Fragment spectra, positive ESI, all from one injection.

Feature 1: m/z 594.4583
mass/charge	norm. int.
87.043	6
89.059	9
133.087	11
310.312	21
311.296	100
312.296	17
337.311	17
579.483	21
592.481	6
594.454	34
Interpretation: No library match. No formula scored well. By mass alone: 89.059 C4H9O2+, 87.043 C4H7O2+. Retention 512 s.

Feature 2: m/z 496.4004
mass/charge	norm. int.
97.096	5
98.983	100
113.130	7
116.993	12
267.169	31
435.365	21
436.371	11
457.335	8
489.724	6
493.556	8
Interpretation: Best ion formula, uncertain: C29H54NO5+. Much of the strong signal is not assigned to this ion. Retention 575 s.

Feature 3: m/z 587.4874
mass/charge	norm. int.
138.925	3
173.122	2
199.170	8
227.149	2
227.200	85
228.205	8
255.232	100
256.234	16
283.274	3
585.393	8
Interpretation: Best ion formula, uncertain: C34H67O7+. A better scan would help confirm this. Estimated probability 0.81. Retention 585 s.
Peak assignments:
- 199.170: C12H23O2+
- 227.200: C14H27O2+
- 255.232: C16H31O2+

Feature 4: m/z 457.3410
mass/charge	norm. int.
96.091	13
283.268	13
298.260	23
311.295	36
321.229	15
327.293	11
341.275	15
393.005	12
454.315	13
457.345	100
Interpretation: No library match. Ranked ion formulas (unconfirmed): C28H45N2O3+ 0.63. The first would be C28H44N2O3 as [M+H]+. Retention 491 s.

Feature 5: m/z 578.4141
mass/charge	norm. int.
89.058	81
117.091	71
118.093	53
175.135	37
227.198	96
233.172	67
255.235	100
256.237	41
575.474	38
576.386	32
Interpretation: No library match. No formula scored well. By mass alone: 117.091 C6H13O2+, 89.058 C4H9O2+. Possible markers: 89.058 (polyethylene glycol unit). Retention 552 s.

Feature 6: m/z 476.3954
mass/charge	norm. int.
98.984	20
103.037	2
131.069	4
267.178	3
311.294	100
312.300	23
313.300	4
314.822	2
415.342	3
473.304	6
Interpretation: Best ion formula, uncertain: C26H54NO6+. Estimated probability 0.83. Retention 529 s.
Candidates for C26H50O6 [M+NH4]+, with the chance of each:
- oscr#36, CC1OC(OCCCCCCCCCCCCCCCCCCCC(=O)O)C(O)CC1O (0.08)
- ascr#36, CC(CCCCCCCCCCCCCCCCCC(=O)O)OC1OC(C)C(O)CC1O (0.07)
- 2-[2-(2-acetyloxyethoxy)ethoxy]ethyl octadecanoate, CCCCCCCCCCCCCCCCCC(=O)OCCOCCOCCOC(C)=O (0.04)
- other (0.81)
Peak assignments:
- 311.294: C20H39O2+ (C6H15NO4 lost)

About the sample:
Source: Homo sapiens
Instrument: maXis
Study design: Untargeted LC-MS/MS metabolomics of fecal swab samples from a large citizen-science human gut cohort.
Material: feces
Extract: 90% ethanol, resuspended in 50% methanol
Project: AmericanGut3K dataset
Repository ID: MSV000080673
